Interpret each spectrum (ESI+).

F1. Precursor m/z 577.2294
167.0724(2) (C9H11O3+)
261.0410(2) (C13H9O6+)
261.1130(2)
265.1425(4)
267.1582(15)
307.1542(2)
337.1070(12) (C18H18NaO5+)
338.1114(2)
365.1373(4) (C20H22NaO5+)
577.2291(100) (C27H38NaO12+ precursor)
What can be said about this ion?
Likely formula C27H38O12 ([M+Na]+, ion C27H38NaO12+). This ion alone may not settle the call. Estimated probability 0.85. tR 209 s.

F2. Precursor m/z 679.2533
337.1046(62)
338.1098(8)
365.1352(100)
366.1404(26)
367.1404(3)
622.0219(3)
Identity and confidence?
Formula candidates: C40H39O10+ (94% of fragment height). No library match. tR 5 s.

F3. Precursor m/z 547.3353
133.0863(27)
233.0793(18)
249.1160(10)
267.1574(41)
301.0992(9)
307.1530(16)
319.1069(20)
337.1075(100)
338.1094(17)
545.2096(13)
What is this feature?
Composition C24H51O13+; not identified further. Much of the strong signal is not assigned to this ion. tR 200 s.

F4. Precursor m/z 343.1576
105.0355(85) (C7H5O+)
123.0784(10)
139.0774(9) (C8H11O2+)
141.0932(9)
149.0978(11) (C10H13O+)
153.0976(8)
163.0776(100) (C10H11O2+)
164.0792(11)
181.0525(13)
183.1066(7)
What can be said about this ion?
Tentatively Di(propylene glycol) dibenzoate, CC(COCC(C)OC(=O)c1ccccc1)OC(=O)c1ccccc1 or a related isomer (C20H22O5, [M+H]+). A better scan would help confirm this. Estimated probability 0.68. tR 256 s.
Possible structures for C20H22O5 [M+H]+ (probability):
- Di(propylene glycol) dibenzoate, CC(COCC(C)OC(=O)c1ccccc1)OC(=O)c1ccccc1: 0.36
- 3-(3-benzoyloxypropoxy)propyl benzoate, O=C(OCCCOCCCOC(=O)c1ccccc1)c1ccccc1: 0.08
- 2-(2-benzoyloxypropoxy)propyl benzoate, CC(COC(=O)c1ccccc1)OCC(C)OC(=O)c1ccccc1: 0.07
- 3-(2-benzoyloxypropoxy)propyl benzoate, CC(COCCCOC(=O)c1ccccc1)OC(=O)c1ccccc1: 0.03
- other: 0.46

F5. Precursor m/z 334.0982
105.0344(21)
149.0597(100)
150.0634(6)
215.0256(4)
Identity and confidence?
Formula: undetermined. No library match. tR 107 s.

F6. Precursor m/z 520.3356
89.0610(57) (C4H9O2+)
133.0870(100) (C6H13O3+)
177.1129(51) (C8H17O4+)
219.1030(8) (C13H15O3+)
221.1408(10)
267.1582(10) (C15H23O4+)
281.1376(9) (C15H21O5+)
291.1165(9)
337.1024(17)
503.3103(27) (C22H47O12+ (loss of NH3))
Best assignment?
Likely undecaethylene glycol, OCCOCCOCCOCCOCCOCCOCCOCCOCCOCCOCCO (C22H46O12, [M+NH4]+). Likely class: Organooxygen compounds. Estimated probability 0.81. tR 192 s.
Possible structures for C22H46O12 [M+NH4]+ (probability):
- undecaethylene glycol, OCCOCCOCCOCCOCCOCCOCCOCCOCCOCCOCCO: 0.81
- other: 0.19

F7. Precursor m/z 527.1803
140.0479(3)
153.0561(10) (C8H9O3+)
154.0615(4)
155.0709(4)
181.0506(100) (C9H9O4+)
182.0540(12)
185.0819(23) (C9H13O4+)
199.0612(4)
325.0938(5) (C15H17O8+)
Which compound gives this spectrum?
Tentatively COc1cc(C(=O)OCC2OC(Oc3cc(OC)c(OC)c(OC)c3)C(O)C(O)C2O)cc(OC)c1O or a related isomer (C24H30O13, [M+H]+). Likely class: Tannins. Estimated probability 0.53. tR 225 s.
Possible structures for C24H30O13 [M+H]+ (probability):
- COc1cc(C(=O)OCC2OC(Oc3cc(OC)c(OC)c(OC)c3)C(O)C(O)C2O)cc(OC)c1O: 0.12
- COc1cc(OC)c(OC2OC(COC(=O)c3cc(OC)c(O)c(OC)c3)C(O)C(O)C2O)c(OC)c1 (in silico): 0.04
- other: 0.84

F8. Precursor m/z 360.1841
95.0490(9) (C6H7O+)
105.0352(93) (C7H5O+)
106.0366(14)
125.0608(6) (C7H9O2+)
147.1202(6)
159.1202(6)
163.0769(100) (C10H11O2+)
164.0802(10)
209.1201(10)
265.1020(7)
Identity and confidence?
Tentative composition C20H26NO5+. A better scan would help confirm this. Estimated probability 0.78. tR 254 s.

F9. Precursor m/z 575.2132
167.0708(7) (C9H11O3+)
181.0508(12) (C9H9O4+)
249.1110(7)
265.1384(10) (C13H22NaO4+)
267.1572(13)
337.1076(24)
365.1393(20)
413.1635(8)
572.3223(8)
575.2140(100)
Annotation?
[M+Na]+ of C27H36O12; probably Lyoniside, COc1cc(C2c3c(cc(OC)c(O)c3OC)CC(CO)C2COC2OCC(O)C(O)C2O)cc(OC)c1O or a near isomer. A better scan would help confirm this. Estimated probability 0.72. tR 201 s.
Possible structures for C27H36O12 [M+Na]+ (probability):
- Lyoniside, COc1cc(C2c3c(cc(OC)c(O)c3OC)CC(CO)C2COC2OCC(O)C(O)C2O)cc(OC)c1O: 0.21
- COc1cc(C2c3c(cc(OC)c(OC4OCC(O)C(O)C4O)c3OC)CC(CO)C2CO)cc(OC)c1O: 0.04
- other: 0.75

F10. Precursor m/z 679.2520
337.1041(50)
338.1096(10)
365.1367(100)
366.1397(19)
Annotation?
Formula candidates: C40H39O10+ (95% of fragment height). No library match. tR 73 s.

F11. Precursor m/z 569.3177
187.0749(1)
219.1013(2)
249.1133(26) (C14H17O4+)
250.1168(3)
267.1569(4)
323.1497(2)
569.3172(100) (C24H50NaO13+ precursor)
What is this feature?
Likely dodecaethylene glycol, OCCOCCOCCOCCOCCOCCOCCOCCOCCOCCOCCOCCO (C24H50O13, [M+Na]+). This ion alone may not settle the call. Estimated probability 0.73. tR 200 s.

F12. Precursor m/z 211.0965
77.0395(5) (C6H5+ phenyl)
95.0508(15) (C6H7O+)
105.0345(100) (C7H5O+ benzoyl)
126.0551(19)
149.0591(43) (C9H9O2+ (loss of C2H6O2))
150.0634(6)
What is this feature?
Likely 2-(2-Hydroxyethoxy)ethyl benzoate, O=C(OCCOCCO)c1ccccc1 (C11H14O4, [M+H]+). Likely class: Benzene and substituted derivatives. A better scan would help confirm this. Estimated probability 0.71. tR 25 s.
Possible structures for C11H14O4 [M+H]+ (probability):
- 2-(2-Hydroxyethoxy)ethyl benzoate, O=C(OCCOCCO)c1ccccc1: 0.71
- other: 0.29

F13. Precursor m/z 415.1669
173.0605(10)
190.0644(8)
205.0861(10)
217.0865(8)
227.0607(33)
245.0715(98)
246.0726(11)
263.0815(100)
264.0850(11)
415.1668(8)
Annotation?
Formula candidates: C22H27N2O4S+ (97% of fragment height). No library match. tR 213 s.

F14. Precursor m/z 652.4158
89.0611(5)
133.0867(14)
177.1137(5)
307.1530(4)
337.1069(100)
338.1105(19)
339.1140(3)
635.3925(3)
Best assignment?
Tentative composition C28H62NO15+. tR 209 s.

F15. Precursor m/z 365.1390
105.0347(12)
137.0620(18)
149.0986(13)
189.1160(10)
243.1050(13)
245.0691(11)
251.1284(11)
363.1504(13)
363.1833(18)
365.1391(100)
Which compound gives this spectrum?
Tentative composition C20H22NaO5+. A better scan would help confirm this. tR 215 s.

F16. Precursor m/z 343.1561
105.0345(100) (C7H5O+)
106.0352(8)
163.0757(83) (C10H11O2+)
164.0603(4)
164.0804(9)
181.0502(19) (C9H9O4+)
182.0555(6)
231.0531(7)
235.0850(5)
341.1909(13)
What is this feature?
Tentatively Di(propylene glycol) dibenzoate, CC(COCC(C)OC(=O)c1ccccc1)OC(=O)c1ccccc1 (C20H22O5, [M+H]+). Estimated probability 0.59. tR 182 s.
Possible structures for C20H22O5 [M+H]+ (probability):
- Di(propylene glycol) dibenzoate, CC(COCC(C)OC(=O)c1ccccc1)OC(=O)c1ccccc1: 0.59
- 2-(2-benzoyloxypropoxy)propyl benzoate, CC(COC(=O)c1ccccc1)OCC(C)OC(=O)c1ccccc1: 0.11
- 3-(3-benzoyloxypropoxy)propyl benzoate, O=C(OCCCOCCCOC(=O)c1ccccc1)c1ccccc1: 0.10
- 2-(1-benzoyloxypropan-2-yloxy)propyl benzoate, CC(COC(=O)c1ccccc1)OC(C)COC(=O)c1ccccc1: 0.09
- other: 0.11

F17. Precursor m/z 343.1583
95.0520(8)
105.0343(88) (C7H5O+)
105.0714(9) (C8H9+)
111.0815(6) (C7H11O+)
123.0794(6) (C8H11O+)
139.1131(6) (C9H15O+)
159.0805(7) (C11H11O+)
163.0758(100) (C10H11O2+)
164.0818(8)
181.0505(19) (C9H9O4+)
Best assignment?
Tentatively Di(propylene glycol) dibenzoate, CC(COCC(C)OC(=O)c1ccccc1)OC(=O)c1ccccc1 or a related isomer (C20H22O5, [M+H]+). A better scan would help confirm this. Estimated probability 0.63. tR 244 s.
Possible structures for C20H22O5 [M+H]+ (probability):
- Di(propylene glycol) dibenzoate, CC(COCC(C)OC(=O)c1ccccc1)OC(=O)c1ccccc1: 0.36
- 2-(2-benzoyloxypropoxy)propyl benzoate, CC(COC(=O)c1ccccc1)OCC(C)OC(=O)c1ccccc1: 0.20
- 3-(3-benzoyloxypropoxy)propyl benzoate, O=C(OCCCOCCCOC(=O)c1ccccc1)c1ccccc1: 0.11
- 3-(2-benzoyloxypropoxy)propyl benzoate, CC(COCCCOC(=O)c1ccccc1)OC(=O)c1ccccc1: 0.03
- other: 0.30

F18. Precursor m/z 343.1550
105.0337(87) (C7H5O+)
106.0363(6)
163.0755(100) (C10H11O2+)
164.0788(12)
181.0516(5) (C9H9O4+)
Annotation?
Tentatively Di(propylene glycol) dibenzoate, CC(COCC(C)OC(=O)c1ccccc1)OC(=O)c1ccccc1 (C20H22O5, [M+H]+). Likely class: Benzene and substituted derivatives. Estimated probability 0.61. tR 122 s.
Possible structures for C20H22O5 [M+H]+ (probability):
- Di(propylene glycol) dibenzoate, CC(COCC(C)OC(=O)c1ccccc1)OC(=O)c1ccccc1: 0.61
- 2-(2-benzoyloxypropoxy)propyl benzoate, CC(COC(=O)c1ccccc1)OCC(C)OC(=O)c1ccccc1: 0.11
- 3-(3-benzoyloxypropoxy)propyl benzoate, O=C(OCCCOCCCOC(=O)c1ccccc1)c1ccccc1: 0.10
- 2-(1-benzoyloxypropan-2-yloxy)propyl benzoate, CC(COC(=O)c1ccccc1)OC(C)COC(=O)c1ccccc1: 0.09
- other: 0.09

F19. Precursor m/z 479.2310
107.0500(100) (C7H7O+)
108.0538(12)
133.0662(32) (C9H9O+)
145.0648(8) (C10H9O+)
147.0812(12) (C10H11O+)
149.0616(9) (C9H9O2+)
161.0976(10) (C11H13O+)
173.0603(7) (C11H9O2+)
187.1131(36) (C13H15O+)
281.1565(17) (C19H21O2+)
Identity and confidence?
Likely formula C25H34O9 ([M+H]+, ion C25H35O9+). Estimated probability 0.98. tR 218 s.
Possible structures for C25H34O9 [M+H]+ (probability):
- OCC1OC(OC(CCc2ccc(O)cc2)CC(O)CCc2ccc(O)cc2)C(O)C(O)C1O: 0.23
- other: 0.77

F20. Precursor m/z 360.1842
105.0353(56) (C7H5O+)
106.0392(4)
121.0657(6) (C8H9O+)
125.0947(4) (C8H13O+)
163.0773(100) (C10H11O2+)
163.1109(5) (C11H15O+)
164.0819(7)
179.0693(9) (C10H11O3+)
209.1182(9) (C12H17O3+)
329.1086(5)
Annotation?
Tentatively Di(propylene glycol) dibenzoate, CC(COCC(C)OC(=O)c1ccccc1)OC(=O)c1ccccc1 (C20H22O5, [M+NH4]+). Likely class: Benzene and substituted derivatives. Estimated probability 0.62. tR 257 s.
Possible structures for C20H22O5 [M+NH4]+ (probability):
- Di(propylene glycol) dibenzoate, CC(COCC(C)OC(=O)c1ccccc1)OC(=O)c1ccccc1: 0.62
- 2-(2-benzoyloxypropoxy)propyl benzoate, CC(COC(=O)c1ccccc1)OCC(C)OC(=O)c1ccccc1: 0.14
- 2-(1-benzoyloxypropan-2-yloxy)propyl benzoate, CC(COC(=O)c1ccccc1)OC(C)COC(=O)c1ccccc1: 0.06
- 3-(3-benzoyloxypropoxy)propyl benzoate, O=C(OCCCOCCCOC(=O)c1ccccc1)c1ccccc1: 0.04
- other: 0.14

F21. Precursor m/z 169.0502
68.9997(10)
84.9592(5)
111.0079(100) (C5H3O3+ (loss of C3H6O))
124.0168(10)
126.0314(38)
141.0557(32) (C7H9O3+ (loss of CO))
Best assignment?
Tentatively 2,6-Dimethoxyquinone, COC1=CC(=O)C=C(OC)C1=O (C8H8O4, [M+H]+). Estimated probability 0.60. tR 105 s.
Possible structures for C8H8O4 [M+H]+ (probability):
- 2,6-Dimethoxyquinone, COC1=CC(=O)C=C(OC)C1=O: 0.60
- 2,5-Dimethoxy-1,4-benzoquinone, COC1=CC(=O)C(OC)=CC1=O: 0.14
- 4,5-dimethoxycyclohexa-3,5-diene-1,2-dione, COC1=CC(=O)C(=O)C=C1OC: 0.05
- 3,5-dimethoxycyclohexa-3,5-diene-1,2-dione, COC1=CC(=O)C(=O)C(OC)=C1: 0.04
- other: 0.17

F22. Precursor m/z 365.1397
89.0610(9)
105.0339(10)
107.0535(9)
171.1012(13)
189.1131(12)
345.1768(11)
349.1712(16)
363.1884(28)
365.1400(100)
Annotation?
Tentative composition C20H22NaO5+. A better scan would help confirm this. tR 217 s.

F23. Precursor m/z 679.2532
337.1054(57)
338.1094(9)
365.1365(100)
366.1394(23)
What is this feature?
Formula candidates: C40H39O10+ (100% of fragment height). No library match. tR 105 s.

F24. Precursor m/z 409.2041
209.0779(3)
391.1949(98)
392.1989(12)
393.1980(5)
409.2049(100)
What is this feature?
Losses from the precursor: H2O to 391.1949. Formula candidates: C23H26FN4O2+ (88% of fragment height). Top candidate: [M+H]+ of C23H25FN4O2. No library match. tR 161 s.

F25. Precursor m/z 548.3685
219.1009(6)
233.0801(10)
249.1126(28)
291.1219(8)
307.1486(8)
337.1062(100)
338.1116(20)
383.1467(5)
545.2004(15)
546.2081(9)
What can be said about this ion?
Tentative composition C24H54NO12+. A better scan would help confirm this. Much of the strong signal is not assigned to this ion. tR 196 s.

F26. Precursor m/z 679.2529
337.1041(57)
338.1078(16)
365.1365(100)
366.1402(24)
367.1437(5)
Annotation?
Formula candidates: C40H39O10+ (95% of fragment height). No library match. tR 44 s.

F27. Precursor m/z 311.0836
92.0514(20)
108.0459(39) (C6H6NO+)
149.0617(11)
154.0617(12) (C6H8N3O2+)
155.0704(9) (C8H11O3+)
156.0127(40) (C6H6NO2S+)
156.0781(100) (C6H10N3O2+)
218.0247(8) (C6H8N3O4S+ (loss of C6H7N))
245.1049(12) (C12H13N4O2+ (loss of H2O2S))
311.0834(19) (C12H15N4O4S+ precursor)
What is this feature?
Likely Sulfadimethoxine, COc1cc(NS(=O)(=O)c2ccc(N)cc2)nc(OC)n1 (C12H14N4O4S, [M+H]+). Likely class: Benzene and substituted derivatives. A better scan would help confirm this. Estimated probability 0.73. tR 233 s.
Possible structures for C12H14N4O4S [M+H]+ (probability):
- Sulfadimethoxine, COc1cc(NS(=O)(=O)c2ccc(N)cc2)nc(OC)n1: 0.73
- sulphamoprine, COc1cc(OC)nc(NS(=O)(=O)c2ccc(N)cc2)n1: 0.08
- Sulfadoxine, COc1ncnc(NS(=O)(=O)c2ccc(N)cc2)c1OC: 0.05
- other: 0.14

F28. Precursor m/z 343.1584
105.0350(85) (C7H5O+)
105.0712(8) (C8H9+)
119.0877(6)
123.0812(5) (C8H11O+)
137.0993(6)
140.0490(5)
153.0909(7) (C9H13O2+)
163.0761(100) (C10H11O2+)
164.0790(11)
181.0495(17) (C9H9O4+)
Identity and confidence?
Tentatively Di(propylene glycol) dibenzoate, CC(COCC(C)OC(=O)c1ccccc1)OC(=O)c1ccccc1 (C20H22O5, [M+H]+). Likely class: Benzene and substituted derivatives. Estimated probability 0.59. tR 251 s.
Possible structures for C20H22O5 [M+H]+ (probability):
- Di(propylene glycol) dibenzoate, CC(COCC(C)OC(=O)c1ccccc1)OC(=O)c1ccccc1: 0.59
- 2-(2-benzoyloxypropoxy)propyl benzoate, CC(COC(=O)c1ccccc1)OCC(C)OC(=O)c1ccccc1: 0.11
- 3-(3-benzoyloxypropoxy)propyl benzoate, O=C(OCCCOCCCOC(=O)c1ccccc1)c1ccccc1: 0.10
- 2-(1-benzoyloxypropan-2-yloxy)propyl benzoate, CC(COC(=O)c1ccccc1)OC(C)COC(=O)c1ccccc1: 0.09
- other: 0.11

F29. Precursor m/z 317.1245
105.0345(29) (C7H5O+)
149.0602(100) (C9H9O2+)
150.0629(11)
167.0711(7) (C9H11O3+)
178.0629(9)
182.0578(19)
194.0578(19)
195.0639(5)
197.0816(17) (C10H13O4+)
209.0819(6) (C11H13O4+)
What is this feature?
Likely formula C14H20O8 ([M+H]+, ion C14H21O8+). A better scan would help confirm this. Estimated probability 0.78. tR 153 s.

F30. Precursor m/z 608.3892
89.0615(10) (C4H9O2+)
133.0863(28) (C6H13O3+)
177.1132(14) (C8H17O4+)
267.1578(100) (C15H23O4+)
268.1607(11)
291.1215(7) (C16H19O5+)
293.1385(6) (C16H21O5+)
365.1390(16)
367.1767(4)
591.3624(7) (C26H55O14+ (loss of NH3))
What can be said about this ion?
Tentatively HO-PEG13-OH, OCCOCCOCCOCCOCCOCCOCCOCCOCCOCCOCCOCCOCCO (C26H54O14, [M+NH4]+). Estimated probability 0.68. tR 205 s.
Possible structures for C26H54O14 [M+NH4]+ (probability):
- HO-PEG13-OH, OCCOCCOCCOCCOCCOCCOCCOCCOCCOCCOCCOCCOCCO: 0.68
- other: 0.32

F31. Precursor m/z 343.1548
105.0342(100) (C7H5O+)
106.0377(6)
163.0763(81) (C10H11O2+)
164.0809(13)
181.0497(10) (C9H9O4+)
231.0542(4)
249.0664(5)
341.1647(5)
341.1953(20)
What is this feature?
Tentatively Di(propylene glycol) dibenzoate, CC(COCC(C)OC(=O)c1ccccc1)OC(=O)c1ccccc1 (C20H22O5, [M+H]+). Likely class: Benzene and substituted derivatives. Estimated probability 0.59. tR 178 s.
Possible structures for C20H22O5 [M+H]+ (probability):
- Di(propylene glycol) dibenzoate, CC(COCC(C)OC(=O)c1ccccc1)OC(=O)c1ccccc1: 0.59
- 2-(2-benzoyloxypropoxy)propyl benzoate, CC(COC(=O)c1ccccc1)OCC(C)OC(=O)c1ccccc1: 0.11
- 3-(3-benzoyloxypropoxy)propyl benzoate, O=C(OCCCOCCCOC(=O)c1ccccc1)c1ccccc1: 0.10
- 2-(1-benzoyloxypropan-2-yloxy)propyl benzoate, CC(COC(=O)c1ccccc1)OC(C)COC(=O)c1ccccc1: 0.09
- other: 0.11

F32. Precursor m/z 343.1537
105.0345(100) (C7H5O+)
106.0398(6)
149.0606(4)
163.0764(90) (C10H11O2+)
164.0776(12)
181.0531(5)
211.0754(6) (C14H11O2+)
341.1995(7)
What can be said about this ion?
Tentatively Di(propylene glycol) dibenzoate, CC(COCC(C)OC(=O)c1ccccc1)OC(=O)c1ccccc1 (C20H22O5, [M+H]+). Estimated probability 0.60. tR 165 s.
Possible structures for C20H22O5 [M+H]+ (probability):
- Di(propylene glycol) dibenzoate, CC(COCC(C)OC(=O)c1ccccc1)OC(=O)c1ccccc1: 0.60
- 2-(2-benzoyloxypropoxy)propyl benzoate, CC(COC(=O)c1ccccc1)OCC(C)OC(=O)c1ccccc1: 0.11
- 3-(3-benzoyloxypropoxy)propyl benzoate, O=C(OCCCOCCCOC(=O)c1ccccc1)c1ccccc1: 0.10
- 2-(1-benzoyloxypropan-2-yloxy)propyl benzoate, CC(COC(=O)c1ccccc1)OC(C)COC(=O)c1ccccc1: 0.09
- other: 0.10

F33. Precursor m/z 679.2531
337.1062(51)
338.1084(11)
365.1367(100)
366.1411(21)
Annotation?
Formula candidates: C40H39O10+ (100% of fragment height). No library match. tR 137 s.

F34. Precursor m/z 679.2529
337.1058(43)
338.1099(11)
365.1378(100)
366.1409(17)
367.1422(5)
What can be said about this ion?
Formula candidates: C40H39O10+ (96% of fragment height). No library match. tR 166 s.

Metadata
Source: Homo sapiens
Acquired on: maXis
Study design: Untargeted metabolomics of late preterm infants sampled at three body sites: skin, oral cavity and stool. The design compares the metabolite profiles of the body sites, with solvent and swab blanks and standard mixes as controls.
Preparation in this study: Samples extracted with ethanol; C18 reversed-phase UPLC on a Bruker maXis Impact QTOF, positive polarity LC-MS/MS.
Sample metadata: method: C18 RP-UPLC maXis Impact positive mode; material: skin swab; clinical group: healthy late preterm infant
Keywords: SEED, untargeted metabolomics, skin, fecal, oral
